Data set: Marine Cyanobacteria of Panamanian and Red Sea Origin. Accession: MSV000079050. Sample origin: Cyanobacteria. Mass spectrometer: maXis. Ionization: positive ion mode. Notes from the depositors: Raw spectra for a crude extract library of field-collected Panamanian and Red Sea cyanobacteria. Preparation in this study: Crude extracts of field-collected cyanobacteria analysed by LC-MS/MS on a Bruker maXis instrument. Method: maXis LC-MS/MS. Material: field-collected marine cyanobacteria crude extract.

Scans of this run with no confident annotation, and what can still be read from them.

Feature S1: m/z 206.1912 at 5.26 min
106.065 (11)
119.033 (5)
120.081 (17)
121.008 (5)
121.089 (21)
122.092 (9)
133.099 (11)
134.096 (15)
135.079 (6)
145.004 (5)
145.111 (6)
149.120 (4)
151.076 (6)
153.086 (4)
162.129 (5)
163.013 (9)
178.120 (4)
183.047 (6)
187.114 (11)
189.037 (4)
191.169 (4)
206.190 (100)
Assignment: Best ion formula, uncertain: C14H24N+.

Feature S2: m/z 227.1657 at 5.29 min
91.022 (5)
111.082 (5) (C7H11O+ (C6H12O2 lost))
123.123 (8)
153.089 (5) (C9H13O2+ (C4H10O lost))
154.094 (6)
184.970 (5)
207.101 (5)
207.172 (4)
209.154 (100) (C13H21O2+ (H2O lost))
210.156 (10)
227.163 (13) (C13H23O3+ precursor)
Assignment: Likely formula C13H22O3 ([M+H]+, ion C13H23O3+). This scan alone may not settle the call. Estimated probability 0.71.

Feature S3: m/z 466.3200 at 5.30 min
119.085 (5) (C9H11+)
133.101 (5) (C10H13+)
157.100 (10) (C12H13+)
158.081 (8) (C7H12NO3+)
181.101 (5) (C14H13+)
183.118 (7) (C14H15+)
187.147 (6) (C14H19+)
199.152 (8)
209.133 (15) (C16H17+)
210.134 (5)
211.148 (6) (C16H19+)
213.163 (9) (C16H21+)
225.162 (7) (C17H21+)
227.143 (12) (C16H19O+)
227.178 (8) (C17H23+)
245.118 (6) (C15H17O3+)
293.226 (7)
295.242 (8)
319.244 (17) (C24H31+ (C2H13NO6 lost))
337.251 (31) (C24H33O+ (C2H11NO5 lost))
338.255 (9)
412.284 (100) (C26H38NO3+ (3 H2O lost))
413.288 (34)
430.296 (85) (C26H40NO4+ (2 H2O lost))
431.298 (14)
448.304 (11) (C26H42NO5+ (H2O lost))
449.306 (8)
466.317 (6) (C26H44NO6+ precursor)
Assignment: [M+H]+ of C26H43NO6, probably glycocholic acid, CC(CCC(=O)NCC(=O)O)C1CCC2C3C(O)CC4CC(O)CCC4(C)C3CC(O)C12C. Class: Steroids and steroid derivatives. Estimated probability 0.90.
Structure candidates for C26H43NO6 [M+H]+, most likely first: glycocholic acid, CC(CCC(=O)NCC(=O)O)C1CCC2C3C(O)CC4CC(O)CCC4(C)C3CC(O)C12C, p=90%; something else, p=10%

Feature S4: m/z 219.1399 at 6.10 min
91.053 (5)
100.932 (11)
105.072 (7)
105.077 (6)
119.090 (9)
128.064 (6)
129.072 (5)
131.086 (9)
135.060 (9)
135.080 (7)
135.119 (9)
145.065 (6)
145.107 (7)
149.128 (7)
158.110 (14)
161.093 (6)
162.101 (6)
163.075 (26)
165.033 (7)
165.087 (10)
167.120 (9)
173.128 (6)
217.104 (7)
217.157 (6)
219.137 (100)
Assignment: Best ion formula, uncertain: C14H19O2+. This scan alone may not settle the call.

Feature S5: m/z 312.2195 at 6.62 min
105.034 (13) (C7H5O+)
111.044 (12) (C6H7O2+)
121.100 (9) (C9H13+ (C8H17NO4 lost))
124.076 (10)
125.063 (8)
149.059 (100) (C9H9O2+ (C8H21NO2 lost))
151.145 (10)
175.079 (8)
175.113 (12)
181.124 (8) (C11H17O2+ (C6H13NO2 lost))
186.154 (8)
191.106 (27)
192.107 (11)
209.117 (35) (C12H17O3+ (C5H13NO lost))
221.116 (19)
225.034 (10)
237.112 (67)
238.117 (9)
239.126 (13) (C13H19O4+ (C4H11N lost))
255.124 (49)
256.127 (9)
265.178 (11) (C16H25O3+ (CH5NO lost))
292.258 (10)
293.169 (18)
295.191 (74) (C17H27O4+ (NH3 lost))
296.198 (8)
297.154 (8)
310.235 (8)
Assignment: Likely formula C17H26O4 ([M+NH4]+, ion C17H30NO4+). Estimated probability 0.73.

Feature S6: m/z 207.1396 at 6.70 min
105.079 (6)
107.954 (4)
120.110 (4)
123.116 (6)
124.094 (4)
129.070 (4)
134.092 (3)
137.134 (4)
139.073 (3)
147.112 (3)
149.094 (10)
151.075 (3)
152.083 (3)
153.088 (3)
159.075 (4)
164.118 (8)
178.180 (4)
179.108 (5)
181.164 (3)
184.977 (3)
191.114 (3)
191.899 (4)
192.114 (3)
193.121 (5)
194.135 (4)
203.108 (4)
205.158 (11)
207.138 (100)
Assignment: Best ion formula, uncertain: C13H19O2+. This scan alone may not settle the call.

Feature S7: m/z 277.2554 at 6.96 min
93.070 (1) (C7H9+ (C12H24O lost))
109.065 (1) (C7H9O+ (C12H24 lost))
121.099 (1) (C9H13+ (C10H20O lost))
123.081 (1) (C8H11O+ (C11H22 lost))
135.119 (1) (C10H15+ (C9H18O lost))
136.088 (10)
137.095 (5) (C9H13O+ (C10H20 lost))
149.096 (2) (C10H13O+ (C9H20 lost))
161.094 (1)
163.110 (1)
166.055 (1)
275.157 (1)
275.197 (1)
277.253 (100) (C19H33O+ precursor)
Assignment: Best ion formula, uncertain: C19H33O+. Estimated probability 0.57.

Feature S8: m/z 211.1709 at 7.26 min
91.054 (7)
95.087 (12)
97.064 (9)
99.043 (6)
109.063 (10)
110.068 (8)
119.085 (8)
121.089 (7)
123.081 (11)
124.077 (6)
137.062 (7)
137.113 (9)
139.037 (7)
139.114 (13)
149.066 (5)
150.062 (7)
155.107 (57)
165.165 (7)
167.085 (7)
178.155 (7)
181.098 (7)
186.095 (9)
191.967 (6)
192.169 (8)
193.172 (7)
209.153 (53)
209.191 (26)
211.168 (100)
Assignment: Best ion formula, uncertain: C13H23O2+.

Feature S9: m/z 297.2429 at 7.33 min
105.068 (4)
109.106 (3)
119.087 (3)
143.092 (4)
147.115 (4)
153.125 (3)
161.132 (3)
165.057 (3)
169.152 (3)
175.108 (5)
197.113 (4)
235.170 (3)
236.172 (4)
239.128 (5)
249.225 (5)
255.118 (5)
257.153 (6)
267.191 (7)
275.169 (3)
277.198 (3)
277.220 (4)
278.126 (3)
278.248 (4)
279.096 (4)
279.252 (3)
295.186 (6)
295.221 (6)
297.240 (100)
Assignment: Best ion formula, uncertain: C18H33O3+. This scan alone may not settle the call.

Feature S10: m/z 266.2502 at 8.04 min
94.996 (8)
95.085 (10) (C7H11+ (C10H21NO lost))
97.102 (8) (C7H13+ (C10H19NO lost))
107.084 (13) (C8H11+ (C9H21NO lost))
109.099 (10)
111.081 (14) (C7H11O+ (C10H21N lost))
111.121 (9)
121.106 (8)
122.098 (14) (C8H12N+ (C9H20O lost))
125.084 (13)
126.093 (18) (C7H12NO+ (C10H20 lost))
151.077 (7)
151.156 (8)
153.128 (10) (C10H17O+ (C7H15N lost))
193.158 (7) (C13H21O+ (C4H11N lost))
205.200 (8)
209.061 (8)
209.190 (78) (C14H25O+ (C3H7N lost))
210.192 (7)
225.130 (10)
225.767 (8)
232.180 (13)
247.248 (7)
248.239 (7) (C17H30N+ (H2O lost))
250.132 (10)
264.208 (11)
264.237 (10)
266.248 (100) (C17H32NO+ precursor)
Assignment: Best ion formula, uncertain: C17H32NO+. Estimated probability 0.68.

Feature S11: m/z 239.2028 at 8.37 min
95.085 (3) (C7H11+ (C8H16O2 lost))
97.064 (3) (C6H9O+ (C9H18O lost))
99.044 (2) (C5H7O2+ (C10H20 lost))
105.068 (2)
109.066 (9) (C7H9O+ (C8H18O lost))
113.057 (2)
124.021 (1)
138.929 (2)
141.117 (2)
151.986 (2)
155.110 (2)
165.126 (2) (C11H17O+ (C4H10O lost))
183.073 (2)
183.139 (28) (C11H19O2+ (C4H8 lost))
184.143 (2)
194.090 (1)
194.206 (1)
195.211 (1) (C14H27+ (CO2 lost))
197.154 (2) (C12H21O2+ (C3H6 lost))
203.177 (2) (C15H23+ (2 H2O lost))
211.204 (2) (C14H27O+ (CO lost))
220.175 (1)
221.189 (2) (C15H25O+ (H2O lost))
237.127 (2)
237.147 (2)
237.182 (3)
237.220 (4)
239.200 (100) (C15H27O2+ precursor)
Assignment: Best ion formula, uncertain: C15H27O2+. Estimated probability 0.63.

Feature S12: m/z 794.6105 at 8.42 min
123.117 (12) (C9H15+)
124.999 (6) (C2H6O4P+)
184.074 (100)
185.079 (11)
261.218 (7)
337.102 (8)
355.289 (5)
365.205 (6)
490.361 (5) (C26H53NO5P+)
509.260 (5)
542.299 (5)
575.338 (7)
576.373 (5)
576.441 (7) (C31H63NO6P+)
613.565 (5)
791.565 (5)
792.433 (6)
792.586 (7)
794.604 (59) (C46H85NO7P+ precursor)
Assignment: Probably PC O-38:5, C46H84NO7P, as [M+H]+. Estimated probability 0.84.

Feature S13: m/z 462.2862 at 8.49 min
80.914 (8)
109.101 (5) (C8H13+)
113.097 (8) (C7H13O+)
127.078 (6)
137.130 (10)
163.078 (6)
181.159 (6) (C12H21O+)
183.137 (23) (C11H19O2+)
183.165 (12)
192.150 (8)
223.063 (10)
223.093 (5)
223.126 (5)
223.170 (6) (C14H23O2+)
223.206 (92) (C15H27O+)
224.210 (8)
239.200 (100) (C15H27O2+)
240.205 (26)
241.208 (6)
251.189 (6)
339.281 (5)
444.794 (7)
445.259 (5) (C26H37O6+ (NH3 lost))
448.244 (5)
460.272 (8)
Assignment: Best ion formula, uncertain: C26H40NO6+. Estimated probability 0.57.

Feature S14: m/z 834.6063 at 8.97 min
168.077 (5) (C5H15NO3P+)
173.135 (6)
184.073 (100) (C5H15NO4P+)
185.079 (11)
186.078 (9)
204.085 (6) (C8H14NO5+)
411.284 (5)
509.345 (5)
576.511 (5)
598.571 (7)
750.450 (6)
832.615 (8)
834.596 (16) (C48H85NO8P+ precursor)
Assignment: Probably PC 40:6, C48H84NO8P, as [M+H]+. Estimated probability 0.84.

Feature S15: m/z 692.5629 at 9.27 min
71.080 (9)
124.999 (6) (C2H6O4P+)
184.074 (100)
185.077 (6)
188.108 (8) (C12H14NO+)
220.214 (11)
337.108 (10)
357.283 (6) (C24H37O2+)
375.255 (6) (C23H35O4+)
383.252 (7) (C18H40O6P+)
412.314 (8) (C20H47NO5P+)
421.266 (13)
423.775 (8)
425.763 (8)
436.305 (7)
440.249 (6)
444.293 (8)
483.367 (14)
523.464 (8)
534.383 (8)
549.491 (10) (C35H65O4+ (C3H14NO3P lost))
549.543 (13)
571.923 (8)
630.417 (5)
689.438 (9)
690.432 (5)
690.541 (6)
692.556 (55) (C38H79NO7P+ precursor)
Assignment: Likely formula C38H78NO7P ([M+H]+, ion C38H79NO7P+). Class: Glycerophospholipids. Estimated probability 0.80.

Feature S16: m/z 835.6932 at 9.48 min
98.988 (5)
149.028 (5)
184.073 (100) (C5H15NO4P+)
185.079 (9)
187.081 (5)
196.080 (4)
313.266 (4)
355.146 (7)
433.355 (5)
583.245 (4)
833.051 (4)
833.643 (5)
835.685 (20) (C46H96N2O8P+ precursor)
Assignment: Likely formula C46H95N2O8P ([M+H]+, ion C46H96N2O8P+). Estimated probability 0.87.

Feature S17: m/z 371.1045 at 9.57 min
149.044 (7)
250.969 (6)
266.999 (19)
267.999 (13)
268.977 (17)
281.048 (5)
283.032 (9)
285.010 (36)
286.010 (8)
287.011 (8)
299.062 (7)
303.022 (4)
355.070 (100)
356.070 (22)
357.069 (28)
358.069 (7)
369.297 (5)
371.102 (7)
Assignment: Likely siloxane background ion. Estimated probability 0.95.

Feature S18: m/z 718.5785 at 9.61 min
184.073 (100) (C5H15NO4P+)
185.075 (7)
337.105 (4)
338.111 (5)
430.294 (5) (C19H45NO7P+)
547.464 (4)
549.486 (39) (C35H65O4+ (C5H16NO3P lost))
550.490 (10)
551.496 (4)
718.574 (34) (C40H81NO7P+ precursor)
Assignment: Probably PC O-32:1, C40H80NO7P, as [M+H]+. Estimated probability 0.75.

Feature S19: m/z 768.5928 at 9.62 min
125.000 (10) (C2H6O4P+)
184.073 (100) (C5H15NO4P+)
185.077 (5)
195.004 (11) (C5H8O6P+)
204.084 (5)
207.998 (7) (C5H7NO6P+)
221.177 (7) (C11H25O4+)
333.172 (10)
350.152 (7)
362.282 (4)
388.775 (8)
403.319 (5) (C26H43O3+)
413.256 (5)
430.288 (7) (C19H45NO7P+)
433.287 (8)
463.303 (13)
517.195 (13)
549.319 (6)
625.519 (5)
625.555 (9) (C42H73O3+ (C2H10NO4P lost))
626.541 (5)
627.540 (8) (C41H71O4+ (C3H12NO3P lost))
715.273 (5)
765.378 (7)
765.460 (12)
766.516 (9)
766.563 (13)
768.586 (36) (C44H83NO7P+ precursor)
Assignment: Best ion formula, uncertain: C44H83NO7P+. Class: Glycerophospholipids. Estimated probability 0.83.
